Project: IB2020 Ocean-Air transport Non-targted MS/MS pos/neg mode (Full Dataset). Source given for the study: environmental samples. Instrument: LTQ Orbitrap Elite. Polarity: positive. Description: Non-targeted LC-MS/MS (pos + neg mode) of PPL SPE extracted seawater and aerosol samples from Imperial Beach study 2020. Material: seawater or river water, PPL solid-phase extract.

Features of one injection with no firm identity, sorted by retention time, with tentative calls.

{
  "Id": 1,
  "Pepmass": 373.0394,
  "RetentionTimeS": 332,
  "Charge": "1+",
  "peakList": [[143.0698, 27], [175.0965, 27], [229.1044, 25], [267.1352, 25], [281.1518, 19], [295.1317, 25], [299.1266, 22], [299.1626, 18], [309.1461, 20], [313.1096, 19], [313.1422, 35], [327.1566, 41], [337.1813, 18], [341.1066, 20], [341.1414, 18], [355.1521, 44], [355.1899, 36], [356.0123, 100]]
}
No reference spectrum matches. No formula scored well. Losses from the precursor: NH3 to 356.0123. By mass alone: 143.0698 C7H11O3+.

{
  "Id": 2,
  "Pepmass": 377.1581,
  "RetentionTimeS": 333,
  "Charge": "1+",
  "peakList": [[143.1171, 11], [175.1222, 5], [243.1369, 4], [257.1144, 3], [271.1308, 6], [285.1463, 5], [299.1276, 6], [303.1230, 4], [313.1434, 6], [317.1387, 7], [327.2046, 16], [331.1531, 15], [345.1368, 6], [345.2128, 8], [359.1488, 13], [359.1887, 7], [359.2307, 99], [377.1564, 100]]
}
Composition C20H25O7+; not identified further. A better scan would help confirm this.

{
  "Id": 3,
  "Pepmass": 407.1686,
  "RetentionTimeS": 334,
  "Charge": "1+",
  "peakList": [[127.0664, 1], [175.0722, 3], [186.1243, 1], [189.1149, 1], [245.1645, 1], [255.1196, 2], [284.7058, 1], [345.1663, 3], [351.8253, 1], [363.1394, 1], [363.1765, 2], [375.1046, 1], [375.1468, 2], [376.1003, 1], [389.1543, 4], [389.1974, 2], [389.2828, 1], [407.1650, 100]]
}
Composition C21H27O8+; not identified further. A better scan would help confirm this.

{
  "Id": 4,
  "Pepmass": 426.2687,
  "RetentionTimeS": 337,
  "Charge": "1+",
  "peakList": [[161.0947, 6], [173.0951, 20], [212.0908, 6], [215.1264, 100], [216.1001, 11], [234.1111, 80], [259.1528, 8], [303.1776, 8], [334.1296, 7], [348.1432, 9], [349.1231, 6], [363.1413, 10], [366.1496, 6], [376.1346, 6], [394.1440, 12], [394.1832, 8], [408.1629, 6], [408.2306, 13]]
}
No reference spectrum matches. Formula candidates: C19H40NO9+ (score 0.50, explains 48%). If C19H40NO9+: fragment formulas: 234.1111 C13H16NO3+, 216.1001 C13H14NO2+, 215.1264 C11H19O4+, 212.0908 C10H14NO4+, 173.0951 C12H13O+, 161.0947 C11H13O+.

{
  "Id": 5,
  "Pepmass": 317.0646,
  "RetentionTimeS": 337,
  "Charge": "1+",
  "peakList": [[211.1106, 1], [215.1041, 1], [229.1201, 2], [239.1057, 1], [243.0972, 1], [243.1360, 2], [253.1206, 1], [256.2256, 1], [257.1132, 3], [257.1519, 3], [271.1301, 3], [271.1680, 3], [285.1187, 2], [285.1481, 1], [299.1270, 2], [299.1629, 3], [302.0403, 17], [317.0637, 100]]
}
Composition C16H13O7+; not identified further.

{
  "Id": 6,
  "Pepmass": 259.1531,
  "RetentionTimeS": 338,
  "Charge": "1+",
  "peakList": [[83.0847, 6, "C6H11+"], [97.1004, 36, "C7H13+"], [107.0847, 15, "C8H11+"], [125.0952, 100, "C8H13O+"], [135.0796, 17, "C9H11O+"], [143.1057, 6, "C8H15O2+"], [153.0901, 20, "C9H13O2+"], [157.1213, 10, "C9H17O2+"], [171.1006, 26, "C9H15O3+"], [185.1163, 5, "C10H17O3+"], [189.1110, 53, "C9H17O4+"], [199.0741, 4], [199.1105, 5], [203.1266, 57, "C10H19O4+"], [213.1261, 5], [231.1344, 4], [241.1202, 5], [259.1506, 61, "C13H23O5+ precursor"]]
}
C13H23O5+; most likely C13H22O5 as [M+H]+. No structure assigned. (p = 0.70)

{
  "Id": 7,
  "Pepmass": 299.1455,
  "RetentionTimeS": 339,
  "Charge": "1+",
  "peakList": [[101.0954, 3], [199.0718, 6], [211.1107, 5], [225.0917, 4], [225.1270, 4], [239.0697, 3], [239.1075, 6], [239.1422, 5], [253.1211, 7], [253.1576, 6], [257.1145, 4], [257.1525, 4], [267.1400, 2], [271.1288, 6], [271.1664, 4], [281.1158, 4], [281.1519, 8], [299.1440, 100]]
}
Best ion formula, uncertain: C19H23OS+. This spectrum alone may not be enough to confirm it.

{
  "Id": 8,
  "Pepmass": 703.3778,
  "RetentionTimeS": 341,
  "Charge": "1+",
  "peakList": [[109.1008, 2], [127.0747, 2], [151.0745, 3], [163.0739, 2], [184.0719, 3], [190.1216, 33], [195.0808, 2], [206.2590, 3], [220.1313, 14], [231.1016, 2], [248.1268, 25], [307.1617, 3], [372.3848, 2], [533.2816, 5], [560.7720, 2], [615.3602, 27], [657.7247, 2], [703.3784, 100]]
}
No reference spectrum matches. No formula scored well. By mass alone: 151.0745 C9H11O2+, 127.0747 C7H11O2+, 109.1008 C8H13+.

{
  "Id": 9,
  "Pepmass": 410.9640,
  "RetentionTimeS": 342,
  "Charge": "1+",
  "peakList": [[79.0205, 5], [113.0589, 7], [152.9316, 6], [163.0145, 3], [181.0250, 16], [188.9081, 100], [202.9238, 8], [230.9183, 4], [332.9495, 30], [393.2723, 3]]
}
Reads as inorganic or metal-containing ion. (p = 0.80)

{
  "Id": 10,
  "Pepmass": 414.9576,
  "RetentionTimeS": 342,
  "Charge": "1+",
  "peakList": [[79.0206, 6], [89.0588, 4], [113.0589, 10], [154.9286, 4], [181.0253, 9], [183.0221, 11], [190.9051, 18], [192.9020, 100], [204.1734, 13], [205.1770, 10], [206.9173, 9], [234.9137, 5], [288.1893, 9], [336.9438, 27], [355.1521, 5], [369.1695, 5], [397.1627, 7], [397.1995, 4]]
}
Reads as inorganic or metal-containing ion. A better scan would help confirm this. (p = 0.78)

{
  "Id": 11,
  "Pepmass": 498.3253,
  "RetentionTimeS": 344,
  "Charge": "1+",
  "peakList": [[102.0548, 6], [106.0009, 5], [109.0640, 6, "C7H9O+"], [133.0856, 11, "C6H13O3+"], [137.0582, 6, "C8H9O2+"], [161.0955, 6, "C11H13O+"], [200.1272, 11, "C10H18NO3+"], [215.1262, 100, "C11H19O4+"], [259.1513, 26, "C13H23O5+"], [271.1307, 5, "C17H19O3+"], [303.1780, 43], [320.1841, 14], [347.2045, 18], [372.2531, 5], [438.1757, 4], [466.1922, 12], [480.2064, 16], [480.2982, 6]]
}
C23H48NO10+; most likely C23H44O10 as [M+NH4]+. No structure assigned. A better scan would help confirm this. (p = 0.71)

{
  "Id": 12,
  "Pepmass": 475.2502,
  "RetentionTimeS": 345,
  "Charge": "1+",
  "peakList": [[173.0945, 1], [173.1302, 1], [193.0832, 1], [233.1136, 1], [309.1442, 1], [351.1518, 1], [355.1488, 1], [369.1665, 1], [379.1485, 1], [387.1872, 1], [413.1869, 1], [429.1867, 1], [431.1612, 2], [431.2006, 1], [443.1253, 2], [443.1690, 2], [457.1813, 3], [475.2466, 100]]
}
Composition C21H40NaO10+; not identified further. This ion alone may not settle the call.

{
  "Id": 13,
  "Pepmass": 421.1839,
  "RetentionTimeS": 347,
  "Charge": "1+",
  "peakList": [[269.1134, 6], [269.1525, 5, "C18H21O2+"], [283.1306, 6, "C18H19O3+"], [297.1456, 6, "C19H21O3+"], [301.1406, 7, "C18H21O4+"], [311.1614, 6, "C20H23O3+"], [315.1570, 5, "C19H23O4+"], [325.1399, 6], [343.1512, 11, "C20H23O5+"], [357.1674, 8, "C21H25O5+"], [361.1273, 5], [361.1634, 9, "C20H25O6+"], [375.1814, 7], [377.1546, 6], [389.1147, 9], [389.1641, 9], [403.1705, 15], [421.1853, 100, "C22H29O8+ precursor"]]
}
C22H29O8+; most likely C22H28O8 as [M+H]+. No structure assigned. (p = 0.76)

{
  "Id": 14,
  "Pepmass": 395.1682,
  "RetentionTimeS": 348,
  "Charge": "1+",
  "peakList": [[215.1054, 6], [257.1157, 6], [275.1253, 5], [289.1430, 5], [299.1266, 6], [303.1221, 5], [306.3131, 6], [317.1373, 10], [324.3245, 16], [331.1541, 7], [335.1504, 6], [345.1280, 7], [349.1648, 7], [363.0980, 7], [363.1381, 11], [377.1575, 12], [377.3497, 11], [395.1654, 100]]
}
Composition C20H27O8+; not identified further. A better scan would help confirm this.

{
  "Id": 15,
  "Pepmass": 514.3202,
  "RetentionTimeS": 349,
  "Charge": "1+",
  "peakList": [[89.0589, 4, "C4H9O2+"], [133.0848, 6, "C6H13O3+"], [215.1261, 100, "C11H19O4+"], [259.1521, 20, "C13H23O5+"], [303.1779, 14], [347.2032, 5]]
}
C23H48NO11+; most likely C23H44O11 as [M+NH4]+. No structure assigned. (p = 0.88).
Structure candidates for C23H44O11 [M+NH4]+, most likely first: O=C(O)CCCCCCCC(=O)OCCOCCOCCOCCOCCOCCOCCO (in silico) (15%); O=C(CCCCCCCC(=O)OCCOCCOCCOCCO)OCCOCCOCCO (in silico) (7%); something else (78%)

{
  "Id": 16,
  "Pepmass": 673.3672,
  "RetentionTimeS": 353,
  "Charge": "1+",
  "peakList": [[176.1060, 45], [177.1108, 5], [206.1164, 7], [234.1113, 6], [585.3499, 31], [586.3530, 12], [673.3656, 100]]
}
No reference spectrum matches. Formula candidates: C36H53N2O10+ (score 0.31, explains 88%).

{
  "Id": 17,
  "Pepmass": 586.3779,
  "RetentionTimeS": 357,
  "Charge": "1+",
  "peakList": [[89.0589, 11, "C4H9O2+"], [104.1061, 8], [133.0852, 15, "C6H13O3+"], [135.0788, 8, "C9H11O+"], [168.9639, 6], [184.0725, 25, "C9H12O4+•"], [215.1264, 100, "C11H19O4+"], [217.0853, 6, "C13H13O3+"], [243.1574, 10, "C13H23O4+"], [259.1532, 32, "C13H23O5+"], [284.1637, 6], [303.1782, 39, "C15H27O6+"], [305.0639, 6], [347.2045, 7], [440.2751, 7], [458.2824, 9], [516.1816, 7], [568.3518, 12]]
}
C27H56NO12+; most likely C27H52O12 as [M+NH4]+. No structure assigned. A better scan would help confirm this. (p = 0.89)

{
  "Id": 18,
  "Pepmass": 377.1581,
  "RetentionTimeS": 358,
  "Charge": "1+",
  "peakList": [[139.1110, 5, "C9H15O+"], [183.1370, 16, "C11H19O2+"], [243.1364, 5, "C16H19O2+"], [257.1161, 6, "C16H17O3+"], [271.1310, 7, "C17H19O3+"], [285.1468, 6, "C18H21O3+"], [299.1267, 8, "C18H19O4+"], [299.1587, 7], [313.1418, 8, "C19H21O4+"], [313.1777, 5], [317.1376, 10], [317.1733, 4], [331.1525, 9, "C19H23O5+"], [341.1705, 5], [345.1321, 7, "C19H21O6+"], [359.1463, 14, "C20H23O6+"], [359.1837, 10], [377.1553, 100, "C20H25O7+ precursor"]]
}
C20H25O7+; most likely C20H24O7 as [M+H]+. No structure assigned. (p = 0.79)

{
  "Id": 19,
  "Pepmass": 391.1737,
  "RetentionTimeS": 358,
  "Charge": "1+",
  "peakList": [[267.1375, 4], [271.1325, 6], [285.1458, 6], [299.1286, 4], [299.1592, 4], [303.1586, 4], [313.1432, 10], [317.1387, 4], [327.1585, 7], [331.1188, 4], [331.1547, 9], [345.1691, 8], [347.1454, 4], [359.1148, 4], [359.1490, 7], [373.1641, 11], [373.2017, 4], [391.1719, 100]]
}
Composition C21H27O7+; not identified further. A better scan would help confirm this.

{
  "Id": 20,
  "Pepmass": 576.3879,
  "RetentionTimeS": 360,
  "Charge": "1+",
  "peakList": [[100.9235, 3], [114.0541, 6, "C5H8NO2+"], [115.0383, 4], [132.0648, 7, "C5H10NO3+"], [132.8882, 3], [166.1214, 41, "C10H16NO+"], [190.1650, 3], [247.9179, 3], [317.1812, 3], [490.3108, 10], [519.2747, 4], [540.2453, 13], [540.3633, 12, "C33H50NO5+"], [544.3185, 6], [558.2067, 4], [558.3762, 100, "C33H52NO6+"], [570.8759, 4]]
}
Best ion formula, uncertain: C33H54NO7+. (p = 0.76)

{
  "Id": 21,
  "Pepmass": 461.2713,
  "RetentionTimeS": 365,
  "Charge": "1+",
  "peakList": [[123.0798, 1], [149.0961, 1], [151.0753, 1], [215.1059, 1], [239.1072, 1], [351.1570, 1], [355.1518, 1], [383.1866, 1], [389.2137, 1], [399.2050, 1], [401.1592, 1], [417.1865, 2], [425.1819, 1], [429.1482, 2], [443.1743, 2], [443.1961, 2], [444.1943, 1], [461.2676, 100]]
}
Composition C21H42NaO9+; not identified further. This ion alone may not settle the call.

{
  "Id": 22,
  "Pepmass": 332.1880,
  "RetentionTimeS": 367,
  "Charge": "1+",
  "peakList": [[169.1034, 19, "C10H17S+"], [184.1142, 16, "C10H18NS+"], [186.1300, 12, "C10H20NS+"], [198.1474, 24, "C11H20NO2+"], [202.1248, 57, "C10H20NOS+"], [215.9970, 5], [230.1189, 8, "C11H20NO2S+"], [248.1301, 81, "C11H22NO3S+"], [272.1307, 11], [286.1463, 6], [286.1830, 7], [296.1665, 16, "C16H26NO2S+"], [300.1238, 9], [303.2298, 11], [313.9963, 9], [314.1408, 13], [314.1768, 15, "C16H28NO3S+"], [332.1865, 100, "C16H30NO4S+ precursor"]]
}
C16H30NO4S+; most likely C16H29NO4S as [M+H]+. No structure assigned. (p = 0.88)

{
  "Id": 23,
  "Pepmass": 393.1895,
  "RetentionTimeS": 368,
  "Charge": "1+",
  "peakList": [[269.1165, 13], [273.1083, 12], [287.1294, 13], [287.1588, 12], [301.1051, 12], [301.1418, 13, "C18H21O4+"], [315.1210, 15, "C18H19O5+"], [315.1570, 21, "C19H23O4+"], [329.1727, 13, "C20H25O4+"], [333.1370, 13], [333.1663, 15, "C19H25O5+"], [347.1831, 15, "C20H27O5+"], [357.1665, 14, "C21H25O5+"], [361.1247, 21], [361.1638, 12], [375.1477, 19], [375.1765, 24, "C21H27O6+"], [393.1880, 100, "C21H29O7+ precursor"]]
}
C21H29O7+; most likely C21H28O7 as [M+H]+. No structure assigned. (p = 0.78)

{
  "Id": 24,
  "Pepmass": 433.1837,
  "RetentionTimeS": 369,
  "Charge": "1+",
  "peakList": [[267.1364, 4, "C18H19O2+"], [295.1303, 4, "C19H19O3+"], [309.1458, 5, "C20H21O3+"], [313.1414, 4, "C19H21O4+"], [327.1570, 6, "C20H23O4+"], [341.1421, 4], [341.1714, 4, "C21H25O4+"], [355.1526, 5, "C21H23O5+"], [369.1661, 5, "C22H25O5+"], [373.1639, 5], [383.1477, 4], [387.1780, 5, "C22H27O6+"], [389.1518, 4], [397.2021, 4], [401.1559, 7, "C22H25O7+"], [415.1695, 8], [415.2144, 4], [433.1849, 100, "C23H29O8+ precursor"]]
}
C23H29O8+; most likely C23H28O8 as [M+H]+. No structure assigned. (p = 0.71)

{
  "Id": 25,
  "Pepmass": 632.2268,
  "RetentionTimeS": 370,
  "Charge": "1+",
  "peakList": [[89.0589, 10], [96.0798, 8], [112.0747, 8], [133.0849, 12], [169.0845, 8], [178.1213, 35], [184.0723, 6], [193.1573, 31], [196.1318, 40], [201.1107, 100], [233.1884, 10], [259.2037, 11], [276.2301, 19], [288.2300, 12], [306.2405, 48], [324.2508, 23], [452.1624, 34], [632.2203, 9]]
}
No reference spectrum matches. Formula candidates: C38H34NO8+ (score 0.25, explains 95%). Losses from the precursor: C6H12O6 to 452.1624. By mass alone: 133.0849 C6H13O3+, 112.0747 C6H10NO+, 96.0798 C6H10N+, 89.0589 C4H9O2+.
